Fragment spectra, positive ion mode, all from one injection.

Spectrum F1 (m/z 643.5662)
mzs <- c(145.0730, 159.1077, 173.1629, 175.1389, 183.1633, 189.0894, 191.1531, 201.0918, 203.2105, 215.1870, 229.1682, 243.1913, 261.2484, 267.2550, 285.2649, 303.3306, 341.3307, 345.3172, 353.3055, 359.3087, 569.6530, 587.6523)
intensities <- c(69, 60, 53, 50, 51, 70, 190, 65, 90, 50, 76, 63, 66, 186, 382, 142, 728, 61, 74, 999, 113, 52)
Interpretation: Tentative composition C42H75O4+. This scan alone may not settle the call. Observed at 3046 s.

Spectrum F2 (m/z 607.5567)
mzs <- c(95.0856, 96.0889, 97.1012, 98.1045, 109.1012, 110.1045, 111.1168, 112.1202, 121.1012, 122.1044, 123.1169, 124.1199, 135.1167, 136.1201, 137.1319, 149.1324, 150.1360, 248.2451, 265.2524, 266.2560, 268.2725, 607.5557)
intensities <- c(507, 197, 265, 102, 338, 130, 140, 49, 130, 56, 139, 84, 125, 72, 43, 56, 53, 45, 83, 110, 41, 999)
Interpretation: By mass alone: 149.1324 C11H17+, 137.1319 C10H17+, 135.1167 C10H15+, 123.1169 C9H15+, 121.1012 C9H13+, 111.1168 C8H15+, 109.1012 C8H13+, 97.1012 C7H13+, 95.0856 C7H11+. Observed at 3065 s.

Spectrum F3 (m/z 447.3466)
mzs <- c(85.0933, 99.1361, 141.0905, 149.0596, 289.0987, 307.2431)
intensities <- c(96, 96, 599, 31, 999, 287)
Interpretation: Tentative composition C28H47O4+. Some main peaks are unassigned, so the spectrum may be mixed. Observed at 3014 s.

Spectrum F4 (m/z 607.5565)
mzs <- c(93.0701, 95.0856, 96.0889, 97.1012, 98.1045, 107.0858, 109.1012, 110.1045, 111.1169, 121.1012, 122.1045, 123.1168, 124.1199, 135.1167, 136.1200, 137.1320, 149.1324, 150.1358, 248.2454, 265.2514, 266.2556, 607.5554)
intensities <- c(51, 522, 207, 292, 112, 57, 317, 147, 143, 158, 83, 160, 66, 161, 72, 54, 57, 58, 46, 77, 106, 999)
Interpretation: Ranked ion formulas (unconfirmed): C41H71N2O+ 0.14. By mass alone: 149.1324 C11H17+, 137.1320 C10H17+, 135.1167 C10H15+, 123.1168 C9H15+, 121.1012 C9H13+, 111.1169 C8H15+, 109.1012 C8H13+, 107.0858 C8H11+, 97.1012 C7H13+, 95.0856 C7H11+, 93.0701 C7H9+. Observed at 3005 s.

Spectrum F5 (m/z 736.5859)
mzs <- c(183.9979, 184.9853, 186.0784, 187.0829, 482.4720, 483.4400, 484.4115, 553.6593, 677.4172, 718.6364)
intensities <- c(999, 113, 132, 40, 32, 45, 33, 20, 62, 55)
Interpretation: Tentative composition C40H83NO8P+. This scan alone may not settle the call. Some main peaks are unassigned, so the spectrum may be mixed. Observed at 3051 s.

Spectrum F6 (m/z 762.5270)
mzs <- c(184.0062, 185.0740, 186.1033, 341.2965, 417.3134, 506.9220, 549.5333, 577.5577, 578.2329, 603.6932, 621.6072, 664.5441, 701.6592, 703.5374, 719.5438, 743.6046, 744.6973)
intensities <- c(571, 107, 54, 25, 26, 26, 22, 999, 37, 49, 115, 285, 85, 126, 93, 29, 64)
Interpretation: Composition C40H77NO10P+; not identified further. This scan alone may not settle the call. Observed at 3031 s.

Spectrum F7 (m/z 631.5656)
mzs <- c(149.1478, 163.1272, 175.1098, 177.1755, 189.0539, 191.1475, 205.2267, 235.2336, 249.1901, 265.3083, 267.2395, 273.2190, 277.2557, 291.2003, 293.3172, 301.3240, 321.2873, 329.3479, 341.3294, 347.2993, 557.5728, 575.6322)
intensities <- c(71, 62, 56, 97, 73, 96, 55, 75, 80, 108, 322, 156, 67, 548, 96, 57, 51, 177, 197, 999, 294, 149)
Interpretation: Tentative composition C41H75O4+. This scan alone may not settle the call. Observed at 3054 s.

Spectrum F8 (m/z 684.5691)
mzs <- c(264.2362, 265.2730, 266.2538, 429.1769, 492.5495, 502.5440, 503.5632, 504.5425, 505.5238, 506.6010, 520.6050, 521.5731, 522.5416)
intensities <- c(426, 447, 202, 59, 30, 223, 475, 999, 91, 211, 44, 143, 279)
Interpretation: Reads as inorganic or metal-containing ion. Observed at 3009 s.

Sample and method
Organism or sample type: Homo sapiens
Mass spectrometer: LTQ Orbitrap Velos
Preparation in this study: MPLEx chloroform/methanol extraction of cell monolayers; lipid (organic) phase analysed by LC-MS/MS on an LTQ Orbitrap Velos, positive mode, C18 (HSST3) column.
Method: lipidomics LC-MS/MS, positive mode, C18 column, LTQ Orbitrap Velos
Treatment: pandemic H1N1 influenza virus (Cal04)
Time: 0 h
Material: cultured lung cells, lipid extract
Extract: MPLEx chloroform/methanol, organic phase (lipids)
Strain: Calu-3
Dataset: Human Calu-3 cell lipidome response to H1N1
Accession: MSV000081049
